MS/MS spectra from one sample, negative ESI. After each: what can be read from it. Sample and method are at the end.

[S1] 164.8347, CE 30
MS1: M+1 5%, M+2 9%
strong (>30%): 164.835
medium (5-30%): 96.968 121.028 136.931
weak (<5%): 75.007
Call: Reads as inorganic or metal-containing ion. RT = 13.4 min

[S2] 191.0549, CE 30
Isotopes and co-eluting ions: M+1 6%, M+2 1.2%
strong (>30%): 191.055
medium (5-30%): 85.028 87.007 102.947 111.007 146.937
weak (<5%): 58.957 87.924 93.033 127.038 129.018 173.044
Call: Composition C7H11O6-; not identified further. Class: Organooxygen compounds. RT = 13.5 min.
Peak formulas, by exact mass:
  191.055: C7H11O6- precursor
  173.044: C7H9O5- loss of H2O
  129.018: C5H5O4- loss of C2H6O2
  127.038: C6H7O3- loss of CH2O2 + H2O
  111.007: C5H3O3- loss of C2H8O3
  93.033: C6H5O- loss of CH6O5
  87.007: C3H3O3-
  85.028: C4H5O2-

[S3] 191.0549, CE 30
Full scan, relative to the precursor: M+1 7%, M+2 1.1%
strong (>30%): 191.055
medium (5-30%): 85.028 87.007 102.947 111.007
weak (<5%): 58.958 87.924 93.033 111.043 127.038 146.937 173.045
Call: Composition C7H11O6-; not identified further. Class: Organooxygen compounds. RT = 13.5 min.
Peak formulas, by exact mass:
  191.055: C7H11O6- precursor
  127.038: C6H7O3- loss of CH2O2 + H2O
  111.043: C6H7O2- loss of CH4O4
  111.007: C5H3O3- loss of C2H8O3
  93.033: C6H5O- loss of CH6O5
  87.007: C3H3O3-
  85.028: C4H5O2-

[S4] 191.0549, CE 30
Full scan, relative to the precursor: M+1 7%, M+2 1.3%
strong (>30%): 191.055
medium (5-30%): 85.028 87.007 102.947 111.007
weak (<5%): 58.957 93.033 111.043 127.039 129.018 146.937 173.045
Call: Composition C7H11O6-; not identified further. Class: Organooxygen compounds. RT = 13.6 min.
Peak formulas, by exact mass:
  191.055: C7H11O6- precursor
  173.045: C7H9O5- loss of H2O
  129.018: C5H5O4- loss of C2H6O2
  127.039: C6H7O3- loss of CH2O2 + H2O
  111.043: C6H7O2- loss of CH4O4
  111.007: C5H3O3- loss of C2H8O3
  93.033: C6H5O- loss of CH6O5
  87.007: C3H3O3-
  85.028: C4H5O2-

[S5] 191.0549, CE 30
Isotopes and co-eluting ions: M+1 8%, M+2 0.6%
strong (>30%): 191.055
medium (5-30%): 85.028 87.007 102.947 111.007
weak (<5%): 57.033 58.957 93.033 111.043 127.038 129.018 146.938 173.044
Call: [M-H]- of C7H12O6, probably Quinic acid, O=C(O)C1(O)CC(O)C(O)C(O)C1. Class: Organooxygen compounds. RT = 13.6 min.
Chance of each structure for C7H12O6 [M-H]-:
  Quinic acid, O=C(O)C1(O)CC(O)C(O)C(O)C1 0.88
  other 0.12
Peak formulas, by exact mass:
  191.055: C7H11O6- precursor
  173.044: C7H9O5- loss of H2O
  129.018: C5H5O4- loss of C2H6O2
  127.038: C6H7O3- loss of CH2O2 + H2O
  111.043: C6H7O2- loss of CH4O4
  111.007: C5H3O3- loss of C2H8O3
  93.033: C6H5O- loss of CH6O5
  87.007: C3H3O3-
  85.028: C4H5O2-
  57.033: C3H5O-

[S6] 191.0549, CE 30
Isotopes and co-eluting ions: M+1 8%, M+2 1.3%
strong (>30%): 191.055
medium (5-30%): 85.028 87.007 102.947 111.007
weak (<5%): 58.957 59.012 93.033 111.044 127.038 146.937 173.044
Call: [M-H]- of C7H12O6, probably Quinic acid, O=C(O)C1(O)CC(O)C(O)C(O)C1. Class: Organooxygen compounds. RT = 13.7 min.
Chance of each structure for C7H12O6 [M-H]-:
  Quinic acid, O=C(O)C1(O)CC(O)C(O)C(O)C1 0.88
  other 0.12
Peak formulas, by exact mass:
  191.055: C7H11O6- precursor
  173.044: C7H9O5- loss of H2O
  127.038: C6H7O3- loss of CH2O2 + H2O
  111.044: C6H7O2- loss of CH4O4
  111.007: C5H3O3- loss of C2H8O3
  93.033: C6H5O- loss of CH6O5
  87.007: C3H3O3-
  85.028: C4H5O2-
  59.012: C2H3O2- acetate or sugar cross-ring ion

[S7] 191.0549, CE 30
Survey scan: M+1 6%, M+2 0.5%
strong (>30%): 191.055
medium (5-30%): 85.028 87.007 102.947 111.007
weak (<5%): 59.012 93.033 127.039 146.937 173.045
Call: [M-H]- of C7H12O6, probably Quinic acid, O=C(O)C1(O)CC(O)C(O)C(O)C1. Class: Organooxygen compounds. RT = 13.7 min.
Chance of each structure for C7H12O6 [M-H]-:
  Quinic acid, O=C(O)C1(O)CC(O)C(O)C(O)C1 0.88
  other 0.12
Peak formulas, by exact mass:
  191.055: C7H11O6- precursor
  173.045: C7H9O5- loss of H2O
  127.039: C6H7O3- loss of CH2O2 + H2O
  111.007: C5H3O3- loss of C2H8O3
  93.033: C6H5O- loss of CH6O5
  87.007: C3H3O3-
  85.028: C4H5O2-

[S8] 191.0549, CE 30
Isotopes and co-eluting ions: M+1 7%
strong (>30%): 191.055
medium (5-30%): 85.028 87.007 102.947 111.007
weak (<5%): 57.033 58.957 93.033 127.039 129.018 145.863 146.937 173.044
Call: [M-H]- of C7H12O6, probably Quinic acid, O=C(O)C1(O)CC(O)C(O)C(O)C1. Class: Organooxygen compounds. RT = 13.8 min.
Chance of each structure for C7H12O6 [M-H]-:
  Quinic acid, O=C(O)C1(O)CC(O)C(O)C(O)C1 0.87
  other 0.13
Peak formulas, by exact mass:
  191.055: C7H11O6- precursor
  173.044: C7H9O5- loss of H2O
  129.018: C5H5O4- loss of C2H6O2
  127.039: C6H7O3- loss of CH2O2 + H2O
  111.007: C5H3O3- loss of C2H8O3
  93.033: C6H5O- loss of CH6O5
  87.007: C3H3O3-
  85.028: C4H5O2-

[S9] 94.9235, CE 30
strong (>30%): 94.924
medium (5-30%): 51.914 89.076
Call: Reads as inorganic or metal-containing ion. A better scan would help confirm this. RT = 13.8 min

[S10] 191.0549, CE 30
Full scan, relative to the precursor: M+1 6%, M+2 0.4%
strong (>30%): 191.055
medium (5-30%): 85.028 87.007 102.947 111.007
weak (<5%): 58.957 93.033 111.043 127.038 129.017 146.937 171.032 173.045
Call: [M-H]- of C7H12O6, probably Quinic acid, O=C(O)C1(O)CC(O)C(O)C(O)C1. Class: Organooxygen compounds. RT = 13.8 min.
Chance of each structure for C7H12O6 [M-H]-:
  Quinic acid, O=C(O)C1(O)CC(O)C(O)C(O)C1 0.87
  other 0.13
Peak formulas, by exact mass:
  191.055: C7H11O6- precursor
  129.017: C5H5O4- loss of C2H6O2
  127.038: C6H7O3- loss of CH2O2 + H2O
  111.043: C6H7O2- loss of CH4O4
  111.007: C5H3O3- loss of C2H8O3
  93.033: C6H5O- loss of CH6O5
  87.007: C3H3O3-
  85.028: C4H5O2-

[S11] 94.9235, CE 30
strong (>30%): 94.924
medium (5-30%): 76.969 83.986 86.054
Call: Reads as inorganic or metal-containing ion. A better scan would help confirm this. RT = 13.9 min

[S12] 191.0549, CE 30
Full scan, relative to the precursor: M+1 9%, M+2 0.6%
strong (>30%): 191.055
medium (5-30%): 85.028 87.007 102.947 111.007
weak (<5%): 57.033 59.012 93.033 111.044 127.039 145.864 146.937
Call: [M-H]- of C7H12O6, probably Quinic acid, O=C(O)C1(O)CC(O)C(O)C(O)C1. Class: Organooxygen compounds. RT = 13.9 min.
Chance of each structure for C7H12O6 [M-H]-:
  Quinic acid, O=C(O)C1(O)CC(O)C(O)C(O)C1 0.86
  other 0.14
Peak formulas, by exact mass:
  191.055: C7H11O6- precursor
  127.039: C6H7O3- loss of CH2O2 + H2O
  111.044: C6H7O2- loss of CH4O4
  111.007: C5H3O3- loss of C2H8O3
  93.033: C6H5O- loss of CH6O5
  87.007: C3H3O3-
  85.028: C4H5O2-
  59.012: C2H3O2- acetate or sugar cross-ring ion
  57.033: C3H5O-

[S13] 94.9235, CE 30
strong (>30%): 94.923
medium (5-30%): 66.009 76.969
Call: Reads as inorganic or metal-containing ion. A better scan would help confirm this. RT = 13.9 min

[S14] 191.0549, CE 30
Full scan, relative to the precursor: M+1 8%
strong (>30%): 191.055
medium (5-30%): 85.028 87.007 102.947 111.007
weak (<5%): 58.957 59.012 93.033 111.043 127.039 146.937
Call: [M-H]- of C7H12O6, probably Quinic acid, O=C(O)C1(O)CC(O)C(O)C(O)C1. Class: Organooxygen compounds. RT = 13.9 min.
Chance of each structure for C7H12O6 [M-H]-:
  Quinic acid, O=C(O)C1(O)CC(O)C(O)C(O)C1 0.87
  other 0.13
Peak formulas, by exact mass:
  191.055: C7H11O6- precursor
  127.039: C6H7O3- loss of CH2O2 + H2O
  111.043: C6H7O2- loss of CH4O4
  111.007: C5H3O3- loss of C2H8O3
  93.033: C6H5O- loss of CH6O5
  87.007: C3H3O3-
  85.028: C4H5O2-
  59.012: C2H3O2- acetate or sugar cross-ring ion

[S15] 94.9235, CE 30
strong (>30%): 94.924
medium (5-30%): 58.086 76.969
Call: Reads as inorganic or metal-containing ion. A better scan would help confirm this. RT = 14.0 min

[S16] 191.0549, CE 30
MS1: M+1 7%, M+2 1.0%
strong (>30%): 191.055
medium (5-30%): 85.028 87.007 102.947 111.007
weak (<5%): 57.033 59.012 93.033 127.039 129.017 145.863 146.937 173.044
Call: [M-H]- of C7H12O6, probably Quinic acid, O=C(O)C1(O)CC(O)C(O)C(O)C1. Class: Organooxygen compounds. RT = 14.0 min.
Chance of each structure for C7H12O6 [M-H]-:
  Quinic acid, O=C(O)C1(O)CC(O)C(O)C(O)C1 0.86
  other 0.14
Peak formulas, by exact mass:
  191.055: C7H11O6- precursor
  173.044: C7H9O5- loss of H2O
  129.017: C5H5O4- loss of C2H6O2
  127.039: C6H7O3- loss of CH2O2 + H2O
  111.007: C5H3O3- loss of C2H8O3
  93.033: C6H5O- loss of CH6O5
  87.007: C3H3O3-
  85.028: C4H5O2-
  59.012: C2H3O2- acetate or sugar cross-ring ion
  57.033: C3H5O-

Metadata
Source: Homo sapiens
Acquired on: Thermo Q Exactive Plus Orbitrap
Material: jejunum lumen supernatant
Method: HILIC, negative mode
Time: time point 9
Sample metadata: factor: Time point 9
Project: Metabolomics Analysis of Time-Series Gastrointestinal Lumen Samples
